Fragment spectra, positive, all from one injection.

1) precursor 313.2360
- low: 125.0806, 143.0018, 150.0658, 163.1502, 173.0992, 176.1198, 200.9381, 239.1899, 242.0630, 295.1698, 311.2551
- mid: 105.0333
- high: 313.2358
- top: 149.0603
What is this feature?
Tentative composition C18H33O4+. A better scan would help confirm this. Observed at 330 s.
Assigned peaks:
- 105.0333 C7H5O+
- 149.0603 C9H9O2+
- 313.2358 C18H33O4+ (precursor)

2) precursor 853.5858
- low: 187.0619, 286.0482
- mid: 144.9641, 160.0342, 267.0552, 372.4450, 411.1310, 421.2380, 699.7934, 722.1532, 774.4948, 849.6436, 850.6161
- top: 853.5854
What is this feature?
The ion is C42H86NaO15+. This ion alone may not settle the call. Observed at 356 s.

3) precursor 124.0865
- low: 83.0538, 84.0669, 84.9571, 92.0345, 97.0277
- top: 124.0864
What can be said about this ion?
Tentative composition C6H10N3+. A better scan would help confirm this. Observed at 337 s.

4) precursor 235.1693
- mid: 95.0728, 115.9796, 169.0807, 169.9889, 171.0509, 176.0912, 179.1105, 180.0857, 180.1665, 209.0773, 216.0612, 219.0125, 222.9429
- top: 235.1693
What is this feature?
Tentative composition C15H23O2+. A better scan would help confirm this. Observed at 343 s.

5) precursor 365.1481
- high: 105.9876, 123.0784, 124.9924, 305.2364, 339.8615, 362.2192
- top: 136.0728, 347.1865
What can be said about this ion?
Tentative composition C26H22P+. May be an in-source fragment. Observed at 339 s.

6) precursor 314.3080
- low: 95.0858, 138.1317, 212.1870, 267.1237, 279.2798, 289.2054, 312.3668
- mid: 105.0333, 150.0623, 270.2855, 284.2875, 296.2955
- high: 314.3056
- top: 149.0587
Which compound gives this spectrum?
Tentative composition C19H40NO2+. A better scan would help confirm this. Observed at 376 s.

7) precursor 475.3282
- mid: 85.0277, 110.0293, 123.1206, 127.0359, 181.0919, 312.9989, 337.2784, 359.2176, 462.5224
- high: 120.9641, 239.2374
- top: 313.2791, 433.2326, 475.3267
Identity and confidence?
Tentative composition C25H47O8+. A better scan would help confirm this. Some main peaks are unassigned, so the spectrum may be mixed. Observed at 361 s.

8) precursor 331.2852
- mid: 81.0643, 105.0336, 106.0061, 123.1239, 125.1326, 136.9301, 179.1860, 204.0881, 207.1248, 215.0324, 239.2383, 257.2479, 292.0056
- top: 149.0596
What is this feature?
Tentative composition C19H39O4+. May be an in-source fragment. Observed at 367 s.

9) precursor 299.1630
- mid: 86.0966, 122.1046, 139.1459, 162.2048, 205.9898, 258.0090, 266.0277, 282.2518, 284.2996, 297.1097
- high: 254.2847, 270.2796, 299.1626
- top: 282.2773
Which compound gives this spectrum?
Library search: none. No formula scored well. Fragments with one fitting formula: 86.0966 C5H12N+. Commonly read as 86.0966 (leucine or isoleucine immonium), though other structures fit. Observed at 347 s.

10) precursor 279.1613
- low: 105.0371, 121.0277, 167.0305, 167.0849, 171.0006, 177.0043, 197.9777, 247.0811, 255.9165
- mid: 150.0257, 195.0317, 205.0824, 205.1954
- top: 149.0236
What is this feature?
C16H23O4+; most likely C16H22O4 as [M+H]+. No structure assigned. Observed at 365 s.
Assigned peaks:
- 149.0236 C8H5O3+
- 167.0849 C13H11+
Possible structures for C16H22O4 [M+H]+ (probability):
- Dibutyl phthalate, CCCCOC(=O)c1ccccc1C(=O)OCCCC: 0.13
- Diisobutyl phthalate, CC(C)COC(=O)c1ccccc1C(=O)OCC(C)C: 0.05
- other: 0.82

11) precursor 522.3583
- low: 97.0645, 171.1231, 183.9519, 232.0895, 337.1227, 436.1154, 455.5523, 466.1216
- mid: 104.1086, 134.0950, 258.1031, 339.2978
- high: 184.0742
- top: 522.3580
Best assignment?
Tentative composition C26H53NO7P+. Likely class: Glycerophospholipids. Observed at 384 s.
Assigned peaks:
- 97.0645 C6H9O+
- 184.0742 C5H15NO4P+
- 522.3580 C26H53NO7P+ (precursor)

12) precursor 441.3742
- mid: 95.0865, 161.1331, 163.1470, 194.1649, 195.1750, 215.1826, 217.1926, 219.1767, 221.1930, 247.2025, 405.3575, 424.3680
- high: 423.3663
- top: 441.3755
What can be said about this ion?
The ion is C30H49O2+. Observed at 390 s.

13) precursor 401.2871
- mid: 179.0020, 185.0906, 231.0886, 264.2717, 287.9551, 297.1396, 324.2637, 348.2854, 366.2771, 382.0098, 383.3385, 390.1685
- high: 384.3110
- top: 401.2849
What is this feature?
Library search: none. No formula scored well. Observed at 332 s.

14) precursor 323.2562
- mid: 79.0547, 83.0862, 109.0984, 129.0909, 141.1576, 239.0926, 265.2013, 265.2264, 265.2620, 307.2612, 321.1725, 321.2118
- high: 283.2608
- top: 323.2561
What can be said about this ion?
Tentative composition C20H35O3+. A better scan would help confirm this. Observed at 380 s.

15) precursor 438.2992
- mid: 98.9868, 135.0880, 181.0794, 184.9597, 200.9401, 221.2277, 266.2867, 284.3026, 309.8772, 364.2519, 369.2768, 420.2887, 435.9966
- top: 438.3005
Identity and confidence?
The ion is C21H45NO6P+. A better scan would help confirm this. Observed at 377 s.

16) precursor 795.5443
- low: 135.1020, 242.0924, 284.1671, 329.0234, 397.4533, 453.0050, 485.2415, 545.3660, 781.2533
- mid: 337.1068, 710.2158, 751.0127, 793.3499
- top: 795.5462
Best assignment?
Tentative composition C39H80NaO14+. This ion alone may not settle the call. Observed at 340 s.

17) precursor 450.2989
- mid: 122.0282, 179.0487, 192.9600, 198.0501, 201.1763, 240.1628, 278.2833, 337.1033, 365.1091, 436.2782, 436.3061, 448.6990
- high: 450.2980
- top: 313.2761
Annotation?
Tentatively the lipid LPE O-17:2 (C22H44NO6P, [M+H]+). A better scan would help confirm this. Observed at 366 s.
Assigned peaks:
- 278.2833 C19H36N+
- 313.2761 C19H37O3+
- 450.2980 C22H45NO6P+ (precursor)

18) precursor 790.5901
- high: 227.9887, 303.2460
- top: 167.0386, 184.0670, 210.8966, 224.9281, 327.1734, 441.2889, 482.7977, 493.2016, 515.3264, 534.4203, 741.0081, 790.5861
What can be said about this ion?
Tentative composition C39H84NO14+. This ion alone may not settle the call. Some main peaks are unassigned, so the spectrum may be mixed. Observed at 340 s.

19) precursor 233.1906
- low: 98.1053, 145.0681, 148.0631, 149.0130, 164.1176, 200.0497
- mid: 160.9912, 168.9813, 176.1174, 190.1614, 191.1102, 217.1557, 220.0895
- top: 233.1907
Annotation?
Tentative composition C16H25O+. A better scan would help confirm this. Observed at 376 s.

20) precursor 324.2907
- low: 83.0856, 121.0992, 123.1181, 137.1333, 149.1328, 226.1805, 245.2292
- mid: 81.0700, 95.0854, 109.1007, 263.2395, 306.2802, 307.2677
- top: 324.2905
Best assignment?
The ion is C20H38NO2+. Observed at 381 s.

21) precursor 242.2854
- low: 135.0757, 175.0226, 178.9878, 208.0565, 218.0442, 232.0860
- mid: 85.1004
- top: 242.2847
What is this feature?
The ion is C16H36N+. Observed at 353 s.

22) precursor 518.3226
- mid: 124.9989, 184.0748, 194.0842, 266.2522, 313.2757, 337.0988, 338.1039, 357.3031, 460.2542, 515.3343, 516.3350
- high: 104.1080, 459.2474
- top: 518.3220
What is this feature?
Probably LPC 16:0, C24H50NO7P, as [M+Na]+. Observed at 370 s.
Assigned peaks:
- 104.1080 C5H14NO+
- 313.2757 C19H37O3+
- 459.2474 C21H41NaO7P+ loss of C3H9N
- 518.3220 C24H50NNaO7P+ (precursor)

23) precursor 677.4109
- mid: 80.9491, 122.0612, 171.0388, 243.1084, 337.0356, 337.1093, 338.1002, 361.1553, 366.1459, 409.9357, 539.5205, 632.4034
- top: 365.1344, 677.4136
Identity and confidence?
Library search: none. No formula scored well. Fragments with one fitting formula: 171.0388 C6H7N2O4+, 122.0612 C7H8NO+. Observed at 363 s.

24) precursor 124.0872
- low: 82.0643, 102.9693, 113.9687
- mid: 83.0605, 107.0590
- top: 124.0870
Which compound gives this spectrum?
The ion is C6H10N3+. Observed at 373 s.

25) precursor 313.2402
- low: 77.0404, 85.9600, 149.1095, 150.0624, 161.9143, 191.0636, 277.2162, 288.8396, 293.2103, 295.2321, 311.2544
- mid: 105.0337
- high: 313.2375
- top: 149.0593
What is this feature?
Tentative composition C18H33O4+. A better scan would help confirm this. Observed at 332 s.
Assigned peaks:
- 105.0337 C7H5O+
- 149.0593 C9H9O2+
- 313.2375 C18H33O4+ (precursor)

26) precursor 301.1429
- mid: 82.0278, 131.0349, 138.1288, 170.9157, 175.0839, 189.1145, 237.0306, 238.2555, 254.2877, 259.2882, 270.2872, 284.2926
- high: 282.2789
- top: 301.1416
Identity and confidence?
Tentative composition C16H22NaO4+. A better scan would help confirm this. Observed at 364 s.

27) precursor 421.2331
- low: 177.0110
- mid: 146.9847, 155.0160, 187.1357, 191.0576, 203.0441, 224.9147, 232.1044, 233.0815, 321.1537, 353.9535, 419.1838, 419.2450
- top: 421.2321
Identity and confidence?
The ion is C18H39NaO7P+. A better scan would help confirm this. Observed at 357 s.

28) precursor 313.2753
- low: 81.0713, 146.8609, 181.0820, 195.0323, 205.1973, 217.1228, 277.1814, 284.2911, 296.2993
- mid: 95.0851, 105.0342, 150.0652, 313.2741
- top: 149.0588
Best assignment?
Tentative composition C19H37O3+. A better scan would help confirm this. Observed at 361 s.

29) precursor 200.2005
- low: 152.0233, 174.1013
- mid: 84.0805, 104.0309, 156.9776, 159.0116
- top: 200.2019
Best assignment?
Tentative composition C12H26NO+. Observed at 383 s.

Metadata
Organism: Homo sapiens
Mass spectrometer: impact
Sample: time: day 12; extract: ethanol-water (9:1); material: feces; method: C18 reverse phase, ESI positive, Maxis Impact HD; clinical group: healthy
Study: Malawi Legume Study
Keywords: Stool, metabolomics
